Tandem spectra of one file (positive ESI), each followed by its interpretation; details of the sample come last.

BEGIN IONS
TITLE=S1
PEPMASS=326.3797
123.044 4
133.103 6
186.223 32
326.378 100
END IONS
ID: [M]+ of C22H48N; a weak lead is Didecyl-dimethylammonium, CCCCCCCCCC[N+](C)(C)CCCCCCCCCC or something close to it. Estimated probability 0.68. Eluted at 479 s.
Peak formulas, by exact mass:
326.378 C22H48N+ precursor
186.223 C12H28N+ (C10H20 lost)
Possible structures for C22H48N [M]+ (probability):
0.68 Didecyl-dimethylammonium, CCCCCCCCCC[N+](C)(C)CCCCCCCCCC
0.32 none of these

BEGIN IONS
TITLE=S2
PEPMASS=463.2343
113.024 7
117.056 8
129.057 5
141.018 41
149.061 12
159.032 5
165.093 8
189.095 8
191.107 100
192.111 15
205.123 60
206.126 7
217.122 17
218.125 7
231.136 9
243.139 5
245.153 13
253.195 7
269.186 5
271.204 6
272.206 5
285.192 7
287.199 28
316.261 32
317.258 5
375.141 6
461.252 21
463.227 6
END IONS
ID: By mass alone: 117.056 C5H9O3+, 113.024 C5H5O3+. Eluted at 358 s.

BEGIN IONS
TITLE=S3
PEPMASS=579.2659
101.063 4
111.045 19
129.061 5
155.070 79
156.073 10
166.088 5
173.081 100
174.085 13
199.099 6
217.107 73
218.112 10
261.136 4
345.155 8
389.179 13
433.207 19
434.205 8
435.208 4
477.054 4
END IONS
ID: Mass differences fit C6H10O4 to 433.207. By mass alone: 111.045 C6H7O2+. Eluted at 309 s.

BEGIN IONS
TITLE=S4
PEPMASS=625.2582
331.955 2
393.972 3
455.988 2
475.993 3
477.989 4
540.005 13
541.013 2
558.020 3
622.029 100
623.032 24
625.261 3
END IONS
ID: Ion formula probably C36H37N2O8+. Some main peaks are unassigned, so the spectrum may be mixed. Eluted at 284 s.

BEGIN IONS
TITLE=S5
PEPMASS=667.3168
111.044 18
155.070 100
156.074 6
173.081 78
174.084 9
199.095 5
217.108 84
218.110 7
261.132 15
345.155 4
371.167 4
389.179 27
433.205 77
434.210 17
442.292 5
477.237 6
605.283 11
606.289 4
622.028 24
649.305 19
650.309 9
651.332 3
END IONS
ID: Mass differences fit H2O to 649.305. Eluted at 313 s.

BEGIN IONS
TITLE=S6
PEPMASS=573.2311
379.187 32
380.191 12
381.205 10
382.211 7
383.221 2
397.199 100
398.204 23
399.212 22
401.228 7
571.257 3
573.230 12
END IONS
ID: Ranked ion formulas (unconfirmed): C25H37N2O13+, score 0.17. Mass differences fit C6H8O6 to 397.199. Eluted at 333 s.

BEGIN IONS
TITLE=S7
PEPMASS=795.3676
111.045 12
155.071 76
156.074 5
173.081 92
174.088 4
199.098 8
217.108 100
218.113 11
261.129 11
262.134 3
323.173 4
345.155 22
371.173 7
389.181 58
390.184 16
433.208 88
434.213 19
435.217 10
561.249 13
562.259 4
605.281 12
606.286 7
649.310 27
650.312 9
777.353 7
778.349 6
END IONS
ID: Mass differences fit C6H10O4 to 649.310. By mass alone: 155.071 C8H11O3+, 111.045 C6H7O2+. Eluted at 342 s.

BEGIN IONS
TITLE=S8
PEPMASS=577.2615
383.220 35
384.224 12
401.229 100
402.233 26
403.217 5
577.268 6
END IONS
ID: Ion formula probably C28H42NaO11+. A better scan would help confirm this. Eluted at 331 s.

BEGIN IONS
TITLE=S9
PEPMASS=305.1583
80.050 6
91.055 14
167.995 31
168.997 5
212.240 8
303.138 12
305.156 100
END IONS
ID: By mass alone: 91.055 C7H7+, 80.050 C5H6N+. Eluted at 788 s.

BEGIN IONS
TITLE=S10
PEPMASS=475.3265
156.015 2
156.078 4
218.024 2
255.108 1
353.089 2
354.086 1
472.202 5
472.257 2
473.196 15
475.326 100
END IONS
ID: Ion formula C24H44N4NaO4+; adduct and structure open. Another ion of the same compound would help confirm this. Eluted at 227 s.

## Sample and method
Organism or sample type: Homo sapiens
Instrument: maXis
Preparation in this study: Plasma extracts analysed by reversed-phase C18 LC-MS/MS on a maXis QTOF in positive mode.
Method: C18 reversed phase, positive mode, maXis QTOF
Material: blood plasma
Project: ONR - Human-Plasma - QTOF
Keywords: human, plasma
Accession: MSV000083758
